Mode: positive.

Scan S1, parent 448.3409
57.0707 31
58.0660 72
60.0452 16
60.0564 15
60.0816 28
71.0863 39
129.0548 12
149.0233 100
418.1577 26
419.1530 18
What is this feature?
Fragments with one fitting formula: 129.0548 C6H9O3+, 71.0863 C5H11+, 60.0816 C3H10N+, 60.0452 C2H6NO+, 58.0660 C3H8N+, 57.0707 C4H9+. Retention 2410 s.

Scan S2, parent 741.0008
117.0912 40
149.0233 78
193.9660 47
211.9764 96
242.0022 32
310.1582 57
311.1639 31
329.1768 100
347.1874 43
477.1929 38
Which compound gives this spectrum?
Fragments with one fitting formula: 117.0912 C6H13O2+. Retention 2426 s.

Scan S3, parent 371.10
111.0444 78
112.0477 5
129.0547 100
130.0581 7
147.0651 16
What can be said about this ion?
Probably not a sample metabolite as such: magnesium adduct ion, MgC11H23O12+. Confidence 0.54. Retention 2415 s.

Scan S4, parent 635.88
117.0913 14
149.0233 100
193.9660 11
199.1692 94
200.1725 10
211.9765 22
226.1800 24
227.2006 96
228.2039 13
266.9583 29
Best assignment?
Fragments with one fitting formula: 117.0913 C6H13O2+. Retention 2432 s.

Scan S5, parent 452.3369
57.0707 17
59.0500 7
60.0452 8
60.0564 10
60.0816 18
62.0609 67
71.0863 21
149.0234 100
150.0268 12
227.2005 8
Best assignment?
Fragments with one fitting formula: 71.0863 C5H11+, 62.0609 C2H8NO+, 60.0816 C3H10N+, 60.0452 C2H6NO+, 59.0500 C3H7O+. Retention 2408 s.

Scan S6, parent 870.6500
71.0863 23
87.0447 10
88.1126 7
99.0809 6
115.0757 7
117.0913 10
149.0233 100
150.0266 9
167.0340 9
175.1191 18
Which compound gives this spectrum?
Fragments with one fitting formula: 117.0913 C6H13O2+, 115.0757 C6H11O2+, 99.0809 C6H11O+, 88.1126 C5H14N+, 87.0447 C4H7O2+, 71.0863 C5H11+. Retention 2410 s.

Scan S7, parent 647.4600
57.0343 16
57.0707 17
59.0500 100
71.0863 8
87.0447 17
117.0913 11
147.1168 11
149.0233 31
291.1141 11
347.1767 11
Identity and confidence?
Fragments with one fitting formula: 147.1168 C11H15+, 117.0913 C6H13O2+, 87.0447 C4H7O2+, 71.0863 C5H11+, 59.0500 C3H7O+, 57.0707 C4H9+, 57.0343 C3H5O+. Retention 2434 s.

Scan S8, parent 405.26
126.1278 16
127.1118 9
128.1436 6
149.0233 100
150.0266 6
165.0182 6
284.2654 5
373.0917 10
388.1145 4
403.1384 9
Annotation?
Fragments with one fitting formula: 128.1436 C8H18N+, 126.1278 C8H16N+. Retention 2433 s.

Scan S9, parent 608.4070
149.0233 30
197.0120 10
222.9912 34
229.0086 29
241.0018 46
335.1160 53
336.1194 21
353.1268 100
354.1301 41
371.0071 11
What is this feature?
Unknown. Retention 2430 s.

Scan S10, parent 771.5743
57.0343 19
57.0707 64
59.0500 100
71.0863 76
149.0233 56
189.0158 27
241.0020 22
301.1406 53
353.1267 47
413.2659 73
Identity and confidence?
Fragments with one fitting formula: 71.0863 C5H11+, 59.0500 C3H7O+, 57.0343 C3H5O+. Retention 2431 s.

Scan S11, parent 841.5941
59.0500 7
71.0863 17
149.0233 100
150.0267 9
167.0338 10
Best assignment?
Fragments with one fitting formula: 71.0863 C5H11+, 59.0500 C3H7O+. Retention 2437 s.

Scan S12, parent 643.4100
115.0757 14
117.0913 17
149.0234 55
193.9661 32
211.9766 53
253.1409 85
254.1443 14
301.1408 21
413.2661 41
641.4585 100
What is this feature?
Fragments with one fitting formula: 117.0913 C6H13O2+, 115.0757 C6H11O2+. Retention 2429 s.

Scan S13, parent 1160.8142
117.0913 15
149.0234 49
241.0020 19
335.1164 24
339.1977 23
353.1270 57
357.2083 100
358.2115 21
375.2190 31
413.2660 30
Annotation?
Fragments with one fitting formula: 117.0913 C6H13O2+. Retention 2409 s.

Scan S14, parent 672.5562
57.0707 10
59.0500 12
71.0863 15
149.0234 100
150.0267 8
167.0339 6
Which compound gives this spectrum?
Fragments with one fitting formula: 71.0863 C5H11+, 59.0500 C3H7O+, 57.0707 C4H9+. Retention 2437 s.

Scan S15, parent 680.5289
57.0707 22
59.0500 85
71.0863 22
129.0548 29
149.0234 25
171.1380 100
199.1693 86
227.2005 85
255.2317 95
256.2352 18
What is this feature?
Fragments with one fitting formula: 129.0548 C6H9O3+, 71.0863 C5H11+, 59.0500 C3H7O+. Retention 2417 s.

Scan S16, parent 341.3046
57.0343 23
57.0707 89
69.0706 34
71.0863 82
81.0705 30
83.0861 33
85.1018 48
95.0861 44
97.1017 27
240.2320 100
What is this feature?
Fragments with one fitting formula: 97.1017 C7H13+, 95.0861 C7H11+, 85.1018 C6H13+, 83.0861 C6H11+, 81.0705 C6H9+, 71.0863 C5H11+, 69.0706 C5H9+, 57.0707 C4H9+, 57.0343 C3H5O+. Retention 2437 s.

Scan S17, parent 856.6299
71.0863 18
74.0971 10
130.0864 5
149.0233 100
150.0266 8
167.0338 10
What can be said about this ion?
Fragments with one fitting formula: 74.0971 C4H12N+, 71.0863 C5H11+. Retention 2410 s.

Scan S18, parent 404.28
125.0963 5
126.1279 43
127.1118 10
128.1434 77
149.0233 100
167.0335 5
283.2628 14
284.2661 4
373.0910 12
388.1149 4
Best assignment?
Fragments with one fitting formula: 128.1434 C8H18N+, 126.1279 C8H16N+, 125.0963 C8H13O+. Retention 2433 s.

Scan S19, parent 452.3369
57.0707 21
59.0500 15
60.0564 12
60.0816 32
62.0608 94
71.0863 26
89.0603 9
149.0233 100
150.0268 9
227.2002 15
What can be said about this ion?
Fragments with one fitting formula: 89.0603 C4H9O2+, 71.0863 C5H11+, 62.0608 C2H8NO+, 60.0816 C3H10N+, 59.0500 C3H7O+, 57.0707 C4H9+. Retention 2431 s.

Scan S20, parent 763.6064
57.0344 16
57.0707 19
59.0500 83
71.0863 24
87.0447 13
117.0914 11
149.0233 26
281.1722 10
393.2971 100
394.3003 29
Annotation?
Fragments with one fitting formula: 117.0914 C6H13O2+, 87.0447 C4H7O2+, 71.0863 C5H11+, 59.0500 C3H7O+, 57.0707 C4H9+, 57.0344 C3H5O+. Retention 2437 s.

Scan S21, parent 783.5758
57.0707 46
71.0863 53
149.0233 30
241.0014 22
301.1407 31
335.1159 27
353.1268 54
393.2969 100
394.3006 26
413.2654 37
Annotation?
Fragments with one fitting formula: 71.0863 C5H11+, 57.0707 C4H9+. Retention 2433 s.

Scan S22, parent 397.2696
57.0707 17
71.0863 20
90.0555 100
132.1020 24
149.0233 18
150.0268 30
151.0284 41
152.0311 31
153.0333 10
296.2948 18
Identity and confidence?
Fragments with one fitting formula: 90.0555 C3H8NO2+, 71.0863 C5H11+, 57.0707 C4H9+. Retention 2407 s.

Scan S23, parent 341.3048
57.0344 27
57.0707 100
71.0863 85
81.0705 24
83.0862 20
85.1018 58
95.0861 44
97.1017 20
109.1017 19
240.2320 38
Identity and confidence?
Fragments with one fitting formula: 109.1017 C8H13+, 97.1017 C7H13+, 95.0861 C7H11+, 85.1018 C6H13+, 83.0862 C6H11+, 81.0705 C6H9+, 71.0863 C5H11+, 57.0707 C4H9+. Retention 2415 s.

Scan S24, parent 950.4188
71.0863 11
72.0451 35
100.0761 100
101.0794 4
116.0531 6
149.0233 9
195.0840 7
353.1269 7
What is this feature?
Fragments with one fitting formula: 100.0761 C5H10NO+, 72.0451 C3H6NO+, 71.0863 C5H11+. Retention 2427 s.

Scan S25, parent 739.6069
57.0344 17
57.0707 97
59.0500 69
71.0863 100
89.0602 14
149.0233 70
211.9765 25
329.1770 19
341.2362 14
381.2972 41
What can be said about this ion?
Fragments with one fitting formula: 89.0602 C4H9O2+, 71.0863 C5H11+, 59.0500 C3H7O+. Retention 2407 s.

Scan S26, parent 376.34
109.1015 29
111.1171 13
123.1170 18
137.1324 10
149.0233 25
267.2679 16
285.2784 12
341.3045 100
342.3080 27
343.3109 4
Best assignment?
Fragments with one fitting formula: 137.1324 C10H17+, 123.1170 C9H15+, 111.1171 C8H15+, 109.1015 C8H13+. Retention 2426 s.

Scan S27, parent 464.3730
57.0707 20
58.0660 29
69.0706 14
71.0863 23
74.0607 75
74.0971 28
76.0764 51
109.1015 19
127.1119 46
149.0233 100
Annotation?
Fragments with one fitting formula: 127.1119 C8H15O+, 109.1015 C8H13+, 76.0764 C3H10NO+, 74.0971 C4H12N+, 74.0607 C3H8NO+, 71.0863 C5H11+, 69.0706 C5H9+, 58.0660 C3H8N+. Retention 2424 s.

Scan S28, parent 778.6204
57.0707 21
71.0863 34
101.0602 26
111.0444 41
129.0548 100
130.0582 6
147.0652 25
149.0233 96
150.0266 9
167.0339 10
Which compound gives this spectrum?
Fragments with one fitting formula: 129.0548 C6H9O3+, 111.0444 C6H7O2+, 101.0602 C5H9O2+, 71.0863 C5H11+, 57.0707 C4H9+. Retention 2404 s.

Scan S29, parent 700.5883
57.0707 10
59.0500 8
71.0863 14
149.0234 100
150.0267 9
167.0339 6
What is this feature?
Fragments with one fitting formula: 71.0863 C5H11+, 59.0500 C3H7O+. Retention 2414 s.

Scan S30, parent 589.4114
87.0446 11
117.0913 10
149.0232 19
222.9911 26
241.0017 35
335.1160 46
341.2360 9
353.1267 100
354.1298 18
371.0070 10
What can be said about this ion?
Fragments with one fitting formula: 117.0913 C6H13O2+, 87.0446 C4H7O2+. Retention 2406 s.

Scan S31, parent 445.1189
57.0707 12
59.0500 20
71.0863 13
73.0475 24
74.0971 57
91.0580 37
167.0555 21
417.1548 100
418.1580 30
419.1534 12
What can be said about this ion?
Fragments with one fitting formula: 74.0971 C4H12N+, 71.0863 C5H11+, 59.0500 C3H7O+, 57.0707 C4H9+. Retention 2436 s.

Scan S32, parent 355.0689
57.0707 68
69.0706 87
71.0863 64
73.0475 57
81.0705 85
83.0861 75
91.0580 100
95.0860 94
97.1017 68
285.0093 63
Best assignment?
Fragments with one fitting formula: 97.1017 C7H13+, 95.0860 C7H11+, 83.0861 C6H11+, 81.0705 C6H9+, 71.0863 C5H11+, 69.0706 C5H9+, 57.0707 C4H9+. Retention 2436 s.

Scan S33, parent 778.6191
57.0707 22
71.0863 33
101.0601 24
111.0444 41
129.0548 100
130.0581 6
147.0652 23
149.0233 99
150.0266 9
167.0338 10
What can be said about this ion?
Fragments with one fitting formula: 129.0548 C6H9O3+, 111.0444 C6H7O2+, 101.0601 C5H9O2+, 71.0863 C5H11+, 57.0707 C4H9+. Retention 2437 s.

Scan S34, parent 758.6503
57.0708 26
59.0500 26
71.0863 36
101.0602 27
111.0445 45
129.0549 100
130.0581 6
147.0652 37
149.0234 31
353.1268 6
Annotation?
Fragments with one fitting formula: 129.0549 C6H9O3+, 111.0445 C6H7O2+, 101.0602 C5H9O2+, 71.0863 C5H11+, 59.0500 C3H7O+. Retention 2416 s.

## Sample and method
Source: Theonella swinhoei
Instrument: Q Exactive
Preparation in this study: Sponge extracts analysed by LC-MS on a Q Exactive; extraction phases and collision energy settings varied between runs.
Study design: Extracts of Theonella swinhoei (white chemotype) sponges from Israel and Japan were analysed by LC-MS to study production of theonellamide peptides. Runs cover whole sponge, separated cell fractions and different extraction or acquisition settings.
Data set: Theonella swinhoei (white chemotype)
MassIVE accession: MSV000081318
